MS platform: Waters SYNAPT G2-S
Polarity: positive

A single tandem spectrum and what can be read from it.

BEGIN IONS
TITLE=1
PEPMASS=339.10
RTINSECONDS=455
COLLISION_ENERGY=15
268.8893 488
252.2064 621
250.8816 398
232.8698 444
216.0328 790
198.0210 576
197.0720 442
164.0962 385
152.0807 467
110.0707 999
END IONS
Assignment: No formula scored well. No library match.
